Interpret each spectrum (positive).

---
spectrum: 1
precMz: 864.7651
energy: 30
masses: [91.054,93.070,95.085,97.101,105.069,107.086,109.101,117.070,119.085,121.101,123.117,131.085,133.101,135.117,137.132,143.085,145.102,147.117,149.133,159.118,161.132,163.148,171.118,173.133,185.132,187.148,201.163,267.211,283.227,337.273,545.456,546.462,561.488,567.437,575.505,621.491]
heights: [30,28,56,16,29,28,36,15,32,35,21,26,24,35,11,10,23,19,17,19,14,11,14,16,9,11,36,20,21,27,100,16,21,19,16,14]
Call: Fragments with one fitting formula: 173.133 C13H17+, 161.132 C12H17+, 147.117 C11H15+, 143.085 C11H11+, 137.132 C10H17+, 135.117 C10H15+, 133.101 C10H13+, 131.085 C10H11+, 123.117 C9H15+, 121.101 C9H13+, 119.085 C9H11+, 117.070 C9H9+, 109.101 C8H13+, 105.069 C8H9+, 97.101 C7H13+, 95.085 C7H11+, 93.070 C7H9+, 91.054 C7H7+. Often a marker: 91.054 (benzyl or tropylium); isomers are possible. No confident formula. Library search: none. The spectrum may be mixed. Observed at 19.7 min.

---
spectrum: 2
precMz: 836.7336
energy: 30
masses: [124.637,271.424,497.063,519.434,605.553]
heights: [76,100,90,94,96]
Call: Best ion formula, uncertain: C51H98NO7+. This scan alone may not settle the call. Much of the strong signal is not assigned to this ion. Observed at 19.7 min.

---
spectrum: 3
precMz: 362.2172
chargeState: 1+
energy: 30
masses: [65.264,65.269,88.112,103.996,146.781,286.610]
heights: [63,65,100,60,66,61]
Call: Best ion formula, uncertain: C17H32NO7+. This scan alone may not settle the call. Much of the strong signal is not assigned to this ion. Observed at 19.7 min.

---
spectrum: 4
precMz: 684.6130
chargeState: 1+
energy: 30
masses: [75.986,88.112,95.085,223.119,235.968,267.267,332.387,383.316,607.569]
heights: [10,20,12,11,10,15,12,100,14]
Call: Composition C41H82NO6+; not identified further. Observed at 19.7 min.

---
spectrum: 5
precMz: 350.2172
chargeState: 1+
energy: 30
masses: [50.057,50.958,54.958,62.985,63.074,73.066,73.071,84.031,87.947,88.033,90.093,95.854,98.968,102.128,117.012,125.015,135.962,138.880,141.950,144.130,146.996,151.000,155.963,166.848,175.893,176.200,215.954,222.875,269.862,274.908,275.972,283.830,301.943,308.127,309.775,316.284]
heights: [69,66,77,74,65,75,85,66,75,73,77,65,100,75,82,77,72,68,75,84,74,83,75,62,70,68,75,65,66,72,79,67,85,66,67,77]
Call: Best ion formula, uncertain: C16H32NO7+. This ion alone may not settle the call. Much of the strong signal is not assigned to this ion. Observed at 19.7 min.

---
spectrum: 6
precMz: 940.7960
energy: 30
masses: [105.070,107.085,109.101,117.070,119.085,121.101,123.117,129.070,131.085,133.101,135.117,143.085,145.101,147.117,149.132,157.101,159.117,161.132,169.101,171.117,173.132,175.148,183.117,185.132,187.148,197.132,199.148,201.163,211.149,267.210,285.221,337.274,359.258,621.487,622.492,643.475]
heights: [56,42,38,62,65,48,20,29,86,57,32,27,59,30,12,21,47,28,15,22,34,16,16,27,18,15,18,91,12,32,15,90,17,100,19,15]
label: ["C8H9+","C8H11+","C8H13+","C9H9+","C9H11+","C9H13+","C9H15+","C10H9+","C10H11+","C10H13+","C10H15+","C11H11+","C11H13+","C11H15+","C11H17+","C12H13+","C12H15+","C12H17+","C13H13+","C13H15+","C13H17+","C13H19+","C14H15+","C14H17+","C14H19+","C15H17+","C15H19+","C15H21+","C16H19+","C20H27+","C20H29O+","C21H37O3+","C23H35O3+",null,null,null]
Call: Best ion formula, uncertain: C59H106NO7+. (p = 0.55) The spectrum may be mixed. Observed at 19.7 min.

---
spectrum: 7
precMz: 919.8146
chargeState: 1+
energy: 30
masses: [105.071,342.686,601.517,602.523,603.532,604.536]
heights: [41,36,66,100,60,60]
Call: Best ion formula, uncertain: C57H108NO7+. What was isolated is the M+1 isotope of that ion. Observed at 19.7 min.

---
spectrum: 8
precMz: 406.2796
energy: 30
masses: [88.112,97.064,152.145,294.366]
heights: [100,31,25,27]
label: ["C5H14N+","C6H9O+",null,null]
Call: Best ion formula, uncertain: C20H40NO7+. This ion alone may not settle the call. (p = 0.79) The spectrum may be mixed. Observed at 19.7 min.

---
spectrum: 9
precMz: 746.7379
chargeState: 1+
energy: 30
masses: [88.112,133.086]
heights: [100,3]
label: ["C5H14N+",null]
Call: Best ion formula, uncertain: C49H96NO3+. This scan alone may not settle the call. (p = 0.74). Observed at 19.7 min.

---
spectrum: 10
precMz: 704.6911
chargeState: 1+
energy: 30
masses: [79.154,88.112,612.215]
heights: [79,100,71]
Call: Best ion formula, uncertain: C46H90NO3+. This scan alone may not settle the call. Much of the strong signal is not assigned to this ion. Observed at 19.7 min.

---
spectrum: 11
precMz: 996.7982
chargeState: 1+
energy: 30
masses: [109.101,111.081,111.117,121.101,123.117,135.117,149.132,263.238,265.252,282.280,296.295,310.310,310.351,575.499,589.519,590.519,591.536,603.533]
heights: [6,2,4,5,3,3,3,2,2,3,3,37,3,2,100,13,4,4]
label: ["C8H13+",null,null,"C9H13+",null,null,null,null,null,null,null,"C20H40NO+",null,null,"C38H69O4+",null,null,"C39H71O4+"]
Call: [M+H]+ of C58H110NO9P; a weak lead is CCCCCC=CCC=CCCCCCCCC(=O)OC(COC(=O)CCCCCCCCCCCCCCCC)COP(=O)(O)OCCNC(=O)CCCCCCCCCCCCCCCCC or something close to it. (p = 0.53). Observed at 19.7 min.
Candidates for C58H110NO9P [M+H]+, with the chance of each: CCCCCC=CCC=CCCCCCCCC(=O)OC(COC(=O)CCCCCCCCCCCCCCCC)COP(=O)(O)OCCNC(=O)CCCCCCCCCCCCCCCCC: 0.19; CCCCCC=CCC=CCCCCCCCC(=O)OCC(COP(=O)(O)OCCNC(=O)CCCCCCCCCCCCCCCCC)OC(=O)CCCCCCCCCCCCCCCC: 0.13; none of these: 0.68

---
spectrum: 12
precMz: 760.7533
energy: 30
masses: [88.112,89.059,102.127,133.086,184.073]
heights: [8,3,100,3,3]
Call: Fragments with one fitting formula: 102.127 C6H16N+, 88.112 C5H14N+. No confident formula. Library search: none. Observed at 19.7 min.

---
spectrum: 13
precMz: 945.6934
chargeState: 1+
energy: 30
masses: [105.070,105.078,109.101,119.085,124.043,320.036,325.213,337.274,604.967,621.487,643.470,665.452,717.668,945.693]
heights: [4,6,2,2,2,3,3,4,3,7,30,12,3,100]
label: ["C8H9+",null,"C8H13+","C9H11+",null,null,"C20H30NaO2+","C21H37O3+",null,"C41H65O4+",null,"C43H62NaO4+",null,"C61H94NaO6+ (precursor)"]
Call: Best ion formula, uncertain: C61H94NaO6+. Observed at 19.7 min.

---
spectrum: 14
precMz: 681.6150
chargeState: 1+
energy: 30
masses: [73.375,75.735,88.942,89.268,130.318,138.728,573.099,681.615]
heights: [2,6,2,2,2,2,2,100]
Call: Composition C44H82NaO3+; not identified further. This ion alone may not settle the call. Observed at 19.7 min.

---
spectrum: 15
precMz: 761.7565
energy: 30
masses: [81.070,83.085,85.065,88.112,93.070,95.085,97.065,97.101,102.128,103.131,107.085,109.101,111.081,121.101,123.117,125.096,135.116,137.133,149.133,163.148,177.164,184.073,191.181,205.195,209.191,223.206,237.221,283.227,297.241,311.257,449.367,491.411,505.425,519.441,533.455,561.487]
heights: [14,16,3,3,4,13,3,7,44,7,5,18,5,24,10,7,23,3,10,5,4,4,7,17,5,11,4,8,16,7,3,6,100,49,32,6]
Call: Fragments with one fitting formula: 163.148 C12H19+, 135.116 C10H15+, 125.096 C8H13O+, 123.117 C9H15+, 121.101 C9H13+, 111.081 C7H11O+, 109.101 C8H13+, 102.128 C6H16N+, 97.101 C7H13+, 95.085 C7H11+, 83.085 C6H11+, 81.070 C6H9+. No confident formula. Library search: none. Observed at 19.7 min.

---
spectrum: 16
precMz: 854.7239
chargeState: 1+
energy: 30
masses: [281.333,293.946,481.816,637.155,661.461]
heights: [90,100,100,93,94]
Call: Best ion formula, uncertain: C54H96NO6+. This scan alone may not settle the call. Much of the strong signal is not assigned to this ion. Observed at 19.7 min.

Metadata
Instrument: Thermo Orbitrap ID-X Tribrid
Sample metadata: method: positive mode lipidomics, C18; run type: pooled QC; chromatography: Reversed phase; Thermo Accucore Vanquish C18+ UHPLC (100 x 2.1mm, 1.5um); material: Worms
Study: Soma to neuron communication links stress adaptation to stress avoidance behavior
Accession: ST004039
